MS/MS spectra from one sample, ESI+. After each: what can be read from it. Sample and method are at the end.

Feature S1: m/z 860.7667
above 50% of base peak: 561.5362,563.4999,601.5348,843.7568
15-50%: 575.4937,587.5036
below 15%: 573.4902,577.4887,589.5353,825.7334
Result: Composition C54H102NO6+; not identified further. It comes off at 27.3 min.

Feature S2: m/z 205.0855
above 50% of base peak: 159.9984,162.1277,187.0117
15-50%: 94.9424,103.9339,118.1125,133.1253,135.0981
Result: Ion formula probably C12H13O3+. This scan alone may not settle the call. It comes off at 25.7 min.

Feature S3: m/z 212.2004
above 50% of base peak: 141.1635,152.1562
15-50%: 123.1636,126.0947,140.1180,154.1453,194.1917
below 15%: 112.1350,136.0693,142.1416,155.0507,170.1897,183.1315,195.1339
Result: Ion formula probably C13H26NO+. (p = 0.83). It comes off at 25.6 min.
Fragment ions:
m/z 170.1897 C11H24N+ (loss of C2H2O)
m/z 141.1635 C10H21+ (loss of C3H5NO)

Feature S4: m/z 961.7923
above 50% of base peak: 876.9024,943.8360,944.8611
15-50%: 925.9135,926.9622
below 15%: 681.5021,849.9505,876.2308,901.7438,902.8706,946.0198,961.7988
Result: Composition C61H105N2O6+; not identified further. Another ion of the same compound would help confirm this. Much of the strong signal is not assigned to this ion. It comes off at 26.5 min.

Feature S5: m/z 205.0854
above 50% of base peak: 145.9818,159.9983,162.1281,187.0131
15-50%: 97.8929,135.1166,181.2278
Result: Ion formula probably C12H13O3+. This scan alone may not settle the call. It comes off at 25.3 min.

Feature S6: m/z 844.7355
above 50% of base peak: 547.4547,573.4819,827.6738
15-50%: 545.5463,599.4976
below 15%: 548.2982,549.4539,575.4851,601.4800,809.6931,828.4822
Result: Composition C53H98NO6+; not identified further. Much of the strong signal is not assigned to this ion. It comes off at 26.5 min.

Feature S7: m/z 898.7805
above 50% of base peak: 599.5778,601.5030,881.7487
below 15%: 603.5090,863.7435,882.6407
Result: Composition C57H104NO6+; not identified further. This scan alone may not settle the call. It comes off at 27.1 min.

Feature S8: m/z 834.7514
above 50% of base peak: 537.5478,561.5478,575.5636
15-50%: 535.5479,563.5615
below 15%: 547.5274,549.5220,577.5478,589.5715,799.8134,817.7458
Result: Ion formula probably C52H100NO6+. (p = 0.85). It comes off at 27.3 min.
Fragment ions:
m/z 549.5220 C36H69O3+

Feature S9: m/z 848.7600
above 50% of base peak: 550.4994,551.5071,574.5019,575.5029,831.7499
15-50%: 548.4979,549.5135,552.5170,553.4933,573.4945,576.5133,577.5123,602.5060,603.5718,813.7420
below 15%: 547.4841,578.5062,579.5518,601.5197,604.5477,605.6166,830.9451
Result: Ion formula probably C53H100NO6+. What was isolated is the M+2 isotope of that ion. It comes off at 27.1 min.

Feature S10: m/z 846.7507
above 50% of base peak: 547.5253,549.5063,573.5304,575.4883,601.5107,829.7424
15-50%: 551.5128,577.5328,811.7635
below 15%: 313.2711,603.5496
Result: Ion formula probably C53H100NO6+. It comes off at 27.1 min.

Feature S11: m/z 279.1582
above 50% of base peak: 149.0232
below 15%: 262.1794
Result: C16H23O4+; most likely C16H22O4 as [M+H]+. No structure assigned. (p = 0.98). It comes off at 25.5 min.
Structure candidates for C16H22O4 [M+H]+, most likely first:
0.30 Dibutyl phthalate, CCCCOC(=O)c1ccccc1C(=O)OCCCC
0.11 Diisobutyl phthalate, CC(C)COC(=O)c1ccccc1C(=O)OCC(C)C
0.07 MEHP, CCCCC(CC)COC(=O)c1ccccc1C(=O)O
0.05 Octyl hydrogen phthalate, CCCCCCCCOC(=O)c1ccccc1C(=O)O
0.47 none of these
Fragment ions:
m/z 149.0232 C8H5O3+

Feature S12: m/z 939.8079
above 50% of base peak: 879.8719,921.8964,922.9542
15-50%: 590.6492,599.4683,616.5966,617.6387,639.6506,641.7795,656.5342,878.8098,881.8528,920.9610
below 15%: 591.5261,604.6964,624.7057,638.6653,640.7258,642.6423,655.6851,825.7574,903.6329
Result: Ion formula probably C59H107N2O6+. Another ion of the same compound would help confirm this. It comes off at 27.2 min.

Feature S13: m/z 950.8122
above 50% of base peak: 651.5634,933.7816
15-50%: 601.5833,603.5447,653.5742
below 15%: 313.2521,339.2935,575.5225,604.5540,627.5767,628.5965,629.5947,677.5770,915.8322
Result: Ion formula probably C61H108NO6+. This scan alone may not settle the call. It comes off at 27.3 min.

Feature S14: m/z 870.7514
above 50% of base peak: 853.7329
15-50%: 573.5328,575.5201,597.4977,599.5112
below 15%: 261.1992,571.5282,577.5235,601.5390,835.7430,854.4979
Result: Ion formula probably C55H100NO6+. It comes off at 26.7 min.

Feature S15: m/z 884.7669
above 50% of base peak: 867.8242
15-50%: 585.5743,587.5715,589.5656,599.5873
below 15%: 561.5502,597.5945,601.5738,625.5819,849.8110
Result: Ion formula probably C56H102NO6+. It comes off at 26.9 min.

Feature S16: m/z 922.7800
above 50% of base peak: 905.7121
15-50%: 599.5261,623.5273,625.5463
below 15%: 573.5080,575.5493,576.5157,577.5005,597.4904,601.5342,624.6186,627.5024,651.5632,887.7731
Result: Ion formula probably C59H104NO6+. This scan alone may not settle the call. Much of the strong signal is not assigned to this ion. It comes off at 26.8 min.

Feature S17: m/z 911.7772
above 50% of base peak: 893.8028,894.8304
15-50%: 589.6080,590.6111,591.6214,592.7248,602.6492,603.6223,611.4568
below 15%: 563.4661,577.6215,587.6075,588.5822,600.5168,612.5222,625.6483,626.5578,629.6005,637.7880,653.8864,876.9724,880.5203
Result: Composition C57H103N2O6+; not identified further. Another ion of the same compound would help confirm this. It comes off at 26.8 min.

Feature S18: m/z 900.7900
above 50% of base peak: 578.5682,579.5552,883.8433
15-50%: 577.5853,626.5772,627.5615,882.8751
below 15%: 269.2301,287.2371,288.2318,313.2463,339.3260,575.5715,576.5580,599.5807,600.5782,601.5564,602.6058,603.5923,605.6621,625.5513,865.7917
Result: Ion formula probably C57H104NO6+. What was isolated is the M+2 isotope of that ion. It comes off at 27.4 min.

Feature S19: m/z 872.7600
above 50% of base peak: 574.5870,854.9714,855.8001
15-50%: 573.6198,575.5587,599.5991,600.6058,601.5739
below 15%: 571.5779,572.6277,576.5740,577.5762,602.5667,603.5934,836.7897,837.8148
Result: Ion formula probably C55H100NO6+. What was isolated is the M+2 isotope of that ion. It comes off at 26.6 min.

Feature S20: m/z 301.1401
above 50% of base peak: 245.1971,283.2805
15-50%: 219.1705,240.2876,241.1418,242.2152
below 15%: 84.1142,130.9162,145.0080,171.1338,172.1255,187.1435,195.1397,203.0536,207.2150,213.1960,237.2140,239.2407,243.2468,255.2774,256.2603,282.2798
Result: Ion formula probably C16H22NaO4+. This scan alone may not settle the call. It comes off at 25.7 min.

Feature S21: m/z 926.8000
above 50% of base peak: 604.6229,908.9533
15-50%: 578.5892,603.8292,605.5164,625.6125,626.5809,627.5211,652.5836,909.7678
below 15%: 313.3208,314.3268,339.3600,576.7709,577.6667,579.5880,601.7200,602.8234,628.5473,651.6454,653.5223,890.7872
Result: Ion formula probably C59H106NO6+. What was isolated is the M+2 isotope of that ion. It comes off at 27.3 min.

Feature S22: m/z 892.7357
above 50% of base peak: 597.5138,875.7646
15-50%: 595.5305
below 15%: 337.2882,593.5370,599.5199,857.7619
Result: Ion formula probably C57H98NO6+. This scan alone may not settle the call. Much of the strong signal is not assigned to this ion. It comes off at 25.8 min.

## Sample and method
Organism: Homo sapiens
Acquired on: LTQ Velos ETD
Clinical group: undiagnosed disease network participant (proband or relative)
Material: blood plasma
Method: LC-MS/MS lipidomics, positive mode
Title: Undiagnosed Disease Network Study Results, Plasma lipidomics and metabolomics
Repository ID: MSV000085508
